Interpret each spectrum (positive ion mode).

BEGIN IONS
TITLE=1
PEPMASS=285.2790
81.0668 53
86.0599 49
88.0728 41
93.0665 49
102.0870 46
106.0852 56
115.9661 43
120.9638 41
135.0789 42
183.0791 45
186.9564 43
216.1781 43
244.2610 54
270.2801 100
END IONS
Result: Best ion formula, uncertain: C18H37O2+. Some main peaks are unassigned, so the spectrum may be mixed. It comes off at 315 s.

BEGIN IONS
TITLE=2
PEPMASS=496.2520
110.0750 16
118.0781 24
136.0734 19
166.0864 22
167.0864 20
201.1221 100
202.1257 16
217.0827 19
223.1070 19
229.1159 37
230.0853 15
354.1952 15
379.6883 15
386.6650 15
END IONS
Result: By mass alone: 167.0864 C13H11+. It comes off at 208 s.

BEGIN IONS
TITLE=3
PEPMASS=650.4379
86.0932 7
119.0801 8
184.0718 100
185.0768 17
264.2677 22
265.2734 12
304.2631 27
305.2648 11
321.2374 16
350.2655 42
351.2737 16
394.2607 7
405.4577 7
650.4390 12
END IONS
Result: Likely the lipid PC 25:1;O (C33H64NO9P, [M+H]+). Estimated probability 0.75. It comes off at 474 s.
Peak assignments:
m/z 264.2677 C18H34N+
m/z 304.2631 C20H34NO+
m/z 351.2737 C18H39O6+
m/z 650.4390 C33H65NO9P+ precursor

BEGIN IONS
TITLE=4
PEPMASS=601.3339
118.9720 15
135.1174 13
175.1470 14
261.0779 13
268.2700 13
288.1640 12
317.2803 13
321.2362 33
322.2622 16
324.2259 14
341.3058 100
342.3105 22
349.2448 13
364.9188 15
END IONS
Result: Best ion formula, uncertain: C27H54O12P+. A better scan would help confirm this. It comes off at 421 s.

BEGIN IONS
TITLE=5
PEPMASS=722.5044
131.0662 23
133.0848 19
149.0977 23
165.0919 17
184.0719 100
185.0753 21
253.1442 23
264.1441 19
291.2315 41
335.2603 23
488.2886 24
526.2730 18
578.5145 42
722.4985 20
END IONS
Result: By mass alone: 165.0919 C10H13O2+. It comes off at 442 s.

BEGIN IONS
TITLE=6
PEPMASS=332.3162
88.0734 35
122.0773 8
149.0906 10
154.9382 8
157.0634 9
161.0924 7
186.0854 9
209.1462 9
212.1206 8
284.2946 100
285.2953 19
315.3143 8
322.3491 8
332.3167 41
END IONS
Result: Best ion formula, uncertain: C19H42NO3+. Estimated probability 0.80. It comes off at 403 s.
Peak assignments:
m/z 284.2946 C18H38NO+
m/z 332.3167 C19H42NO3+ precursor

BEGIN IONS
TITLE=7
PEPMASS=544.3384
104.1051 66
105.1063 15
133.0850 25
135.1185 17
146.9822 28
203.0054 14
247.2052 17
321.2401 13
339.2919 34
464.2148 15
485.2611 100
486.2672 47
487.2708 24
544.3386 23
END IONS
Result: Ion C26H52NNaO7P+, likely [M+Na]+ of C26H52NO7P; structure open. Class: Glycerophospholipids. A better scan would help confirm this. Estimated probability 0.72. It comes off at 419 s.
Peak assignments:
m/z 146.9822 C2H5NaO4P+
m/z 247.2052 C17H27O+
m/z 339.2919 C24H37N+•
m/z 485.2611 C23H43NaO7P+
m/z 544.3386 C26H52NNaO7P+ precursor

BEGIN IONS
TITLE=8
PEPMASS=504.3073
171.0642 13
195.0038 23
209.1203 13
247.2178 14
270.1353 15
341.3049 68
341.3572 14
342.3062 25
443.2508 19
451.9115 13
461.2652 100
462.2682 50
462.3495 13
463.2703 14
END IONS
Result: Likely the lipid LPE 18:0 (C23H48NO7P, [M+Na]+). Estimated probability 0.82. It comes off at 439 s.
Peak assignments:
m/z 171.0642 C8H11O4+
m/z 209.1203 C15H15N+•
m/z 341.3049 C21H41O3+
m/z 443.2508 C21H41NaO6P+
m/z 461.2652 C21H43NaO7P+

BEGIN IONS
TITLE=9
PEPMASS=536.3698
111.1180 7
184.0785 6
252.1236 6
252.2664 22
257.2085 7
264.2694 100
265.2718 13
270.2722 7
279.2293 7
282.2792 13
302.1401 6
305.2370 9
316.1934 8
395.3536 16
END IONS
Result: Best ion formula, uncertain: C27H55NO7P+. A better scan would help confirm this. Estimated probability 0.82. It comes off at 494 s.
Peak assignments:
m/z 252.1236 C13H18NO4+
m/z 264.2694 C18H34N+
m/z 282.2792 C18H36NO+
m/z 395.3536 C25H47O3+

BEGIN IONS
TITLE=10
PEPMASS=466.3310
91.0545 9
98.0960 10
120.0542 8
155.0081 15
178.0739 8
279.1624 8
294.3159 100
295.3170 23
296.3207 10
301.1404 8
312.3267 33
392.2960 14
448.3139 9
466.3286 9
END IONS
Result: A weak lead: LPE O-18:1, C23H48NO6P, [M+H]+. Estimated probability 0.63. It comes off at 458 s.
Peak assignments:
m/z 91.0545 C7H7+
m/z 98.0960 C6H12N+
m/z 294.3159 C20H40N+
m/z 312.3267 C20H42NO+
m/z 466.3286 C23H49NO6P+ precursor

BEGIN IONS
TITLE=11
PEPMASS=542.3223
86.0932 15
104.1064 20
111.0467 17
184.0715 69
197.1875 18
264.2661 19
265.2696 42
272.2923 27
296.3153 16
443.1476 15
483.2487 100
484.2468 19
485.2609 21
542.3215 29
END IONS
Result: Best ion formula, uncertain: C28H49NO7P+. A better scan would help confirm this. It comes off at 395 s.

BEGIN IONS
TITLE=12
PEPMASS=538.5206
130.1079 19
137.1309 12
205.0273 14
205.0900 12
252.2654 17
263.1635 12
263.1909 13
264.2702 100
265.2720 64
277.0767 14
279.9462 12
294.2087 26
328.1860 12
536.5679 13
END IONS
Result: The ion is C34H68NO3+. A better scan would help confirm this. Some main peaks are unassigned, so the spectrum may be mixed. It comes off at 417 s.

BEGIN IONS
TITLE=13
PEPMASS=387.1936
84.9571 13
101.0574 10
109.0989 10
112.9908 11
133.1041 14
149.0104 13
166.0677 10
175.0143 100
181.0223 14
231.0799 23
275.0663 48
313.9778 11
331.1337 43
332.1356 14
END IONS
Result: [M+H]+ of C21H26N2O5; a weak lead is C#CCCCCC(=O)NC(=O)CC(NC(=O)CCc1ccc(C)cc1)C(=O)O or something close to it. A better scan would help confirm this. Estimated probability 0.69. It comes off at 364 s.
Peak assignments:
m/z 275.0663 C13H11N2O5+
Structure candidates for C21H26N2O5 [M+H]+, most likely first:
C#CCCCCC(=O)NC(=O)CC(NC(=O)CCc1ccc(C)cc1)C(=O)O, p=0.27
not listed, p=0.73

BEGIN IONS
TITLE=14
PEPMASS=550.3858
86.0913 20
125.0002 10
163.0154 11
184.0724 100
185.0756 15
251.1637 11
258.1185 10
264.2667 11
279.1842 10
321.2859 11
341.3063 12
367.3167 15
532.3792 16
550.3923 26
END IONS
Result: Ion C28H57NO7P+, likely [M+H]+ of C28H56NO7P; structure open. Class: Glycerophospholipids. Estimated probability 0.74. It comes off at 458 s.
Peak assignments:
m/z 125.0002 C2H6O4P+
m/z 163.0154 C5H8O4P+
m/z 251.1637 C15H23O3+
m/z 264.2667 C18H34N+
m/z 341.3063 C21H41O3+
m/z 550.3923 C28H57NO7P+ precursor

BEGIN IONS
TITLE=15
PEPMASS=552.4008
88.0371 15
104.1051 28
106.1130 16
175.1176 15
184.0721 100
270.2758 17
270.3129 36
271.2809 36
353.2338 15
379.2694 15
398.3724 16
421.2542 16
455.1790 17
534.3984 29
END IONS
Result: The ion is C28H59NO7P+. A better scan would help confirm this. It comes off at 496 s.

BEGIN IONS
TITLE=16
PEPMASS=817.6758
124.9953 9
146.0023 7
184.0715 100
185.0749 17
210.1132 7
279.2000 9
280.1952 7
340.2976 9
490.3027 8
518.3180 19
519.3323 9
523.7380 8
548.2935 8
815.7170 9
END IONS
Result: Best ion formula, uncertain: C46H94N2O7P+. A better scan would help confirm this. It comes off at 411 s.

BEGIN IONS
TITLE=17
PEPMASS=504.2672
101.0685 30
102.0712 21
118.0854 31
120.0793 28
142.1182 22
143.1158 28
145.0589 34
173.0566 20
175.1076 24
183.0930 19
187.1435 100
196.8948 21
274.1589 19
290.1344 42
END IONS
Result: By mass alone: 118.0854 C5H12NO2+. It comes off at 175 s.

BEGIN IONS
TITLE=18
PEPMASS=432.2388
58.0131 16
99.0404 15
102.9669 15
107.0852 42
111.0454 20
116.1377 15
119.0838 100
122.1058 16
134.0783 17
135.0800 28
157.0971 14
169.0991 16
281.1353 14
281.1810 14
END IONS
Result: The ion is C24H34NO6+. A better scan would help confirm this. Some main peaks are unassigned, so the spectrum may be mixed. It comes off at 309 s.

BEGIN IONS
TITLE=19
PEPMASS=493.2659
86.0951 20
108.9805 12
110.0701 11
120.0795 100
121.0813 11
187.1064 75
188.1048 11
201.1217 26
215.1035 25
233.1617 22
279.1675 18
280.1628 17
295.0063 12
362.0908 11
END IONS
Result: Best ion formula, uncertain: C24H37N4O7+. It comes off at 233 s.

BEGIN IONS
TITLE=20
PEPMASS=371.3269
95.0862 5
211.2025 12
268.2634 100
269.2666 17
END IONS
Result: The ion is C21H43N2O3+. A better scan would help confirm this. Estimated probability 0.97. It comes off at 367 s.
Peak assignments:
m/z 95.0862 C7H11+
m/z 268.2634 C17H34NO+

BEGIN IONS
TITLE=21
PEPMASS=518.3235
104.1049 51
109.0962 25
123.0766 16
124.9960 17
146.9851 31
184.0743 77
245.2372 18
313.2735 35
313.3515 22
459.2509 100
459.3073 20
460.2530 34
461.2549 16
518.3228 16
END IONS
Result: Best ion formula, uncertain: C24H50NNaO7P+. It comes off at 398 s.

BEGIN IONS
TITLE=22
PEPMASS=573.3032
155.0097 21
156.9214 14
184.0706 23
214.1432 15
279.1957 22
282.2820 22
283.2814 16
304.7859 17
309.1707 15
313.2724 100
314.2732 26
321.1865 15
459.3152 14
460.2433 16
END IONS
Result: The ion is C25H50O12P+. A better scan would help confirm this. It comes off at 397 s.

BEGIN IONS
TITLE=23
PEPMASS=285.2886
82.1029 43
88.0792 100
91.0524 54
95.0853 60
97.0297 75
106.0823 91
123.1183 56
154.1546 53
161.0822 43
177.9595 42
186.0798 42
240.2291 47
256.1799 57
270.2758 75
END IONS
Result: Not annotated. It comes off at 341 s.

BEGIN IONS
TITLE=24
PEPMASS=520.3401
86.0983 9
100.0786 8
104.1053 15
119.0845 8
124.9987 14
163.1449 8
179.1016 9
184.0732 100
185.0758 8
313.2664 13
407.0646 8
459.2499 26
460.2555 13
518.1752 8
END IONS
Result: A weak lead: LPC 18:2, C26H50NO7P, [M+H]+. Estimated probability 0.58. It comes off at 380 s.
Peak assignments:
m/z 119.0845 C9H11+
m/z 124.9987 C2H6O4P+
m/z 460.2555 C23H41O7P+•

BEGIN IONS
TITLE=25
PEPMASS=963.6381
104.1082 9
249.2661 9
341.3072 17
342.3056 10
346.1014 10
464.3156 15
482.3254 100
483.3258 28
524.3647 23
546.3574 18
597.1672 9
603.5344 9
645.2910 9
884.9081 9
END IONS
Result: The ion is C46H97N2O14P2+. A better scan would help confirm this. Estimated probability 0.90. It comes off at 440 s.

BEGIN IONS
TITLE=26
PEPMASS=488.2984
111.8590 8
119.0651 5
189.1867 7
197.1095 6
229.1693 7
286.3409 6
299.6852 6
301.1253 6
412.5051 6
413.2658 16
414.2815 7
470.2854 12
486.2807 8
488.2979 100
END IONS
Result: Best ion formula, uncertain: C26H43NNaO6+. It comes off at 301 s.

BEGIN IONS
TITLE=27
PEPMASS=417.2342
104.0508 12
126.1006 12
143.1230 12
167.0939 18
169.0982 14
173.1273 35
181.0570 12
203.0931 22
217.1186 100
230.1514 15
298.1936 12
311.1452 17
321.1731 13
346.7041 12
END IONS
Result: Unknown. It comes off at 168 s.

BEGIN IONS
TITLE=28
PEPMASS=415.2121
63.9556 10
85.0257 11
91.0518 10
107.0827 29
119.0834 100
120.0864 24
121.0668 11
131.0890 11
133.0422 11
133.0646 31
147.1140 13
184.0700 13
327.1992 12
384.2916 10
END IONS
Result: The ion is C24H31O6+. Some main peaks are unassigned, so the spectrum may be mixed. It comes off at 402 s.

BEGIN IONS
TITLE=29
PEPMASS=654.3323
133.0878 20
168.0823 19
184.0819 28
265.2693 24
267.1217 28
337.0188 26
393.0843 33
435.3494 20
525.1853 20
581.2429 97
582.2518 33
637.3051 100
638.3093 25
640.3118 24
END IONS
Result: Best ion formula, uncertain: C33H54NO8P2+. This spectrum alone may not be enough to confirm it. Estimated probability 0.56. It comes off at 498 s.
Peak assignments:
m/z 267.1217 C14H19O5+
m/z 393.0843 C15H23O8P2+
m/z 581.2429 C29H43O8P2+
m/z 582.2518 C29H44O8P2+•
m/z 637.3051 C33H51O8P2+
m/z 640.3118 C32H52NO8P2+

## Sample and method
Source given for the study: Pseudomonas aeruginosa group
Instrument: maXis
Study design: Sputum samples from people with cystic fibrosis, healthy controls and a control group were grown in artificial media mimicking the CF lung at different pH values. The design tests how medium pH affects the metabolome of the resulting cultures. Raw sputum samples are also included.
Run details: setting: pH 8.5; health: cystic fibrosis; material: sputum culture in artificial CF medium
Study: WinCF pH Experiments
Tags: cystic fibrosis
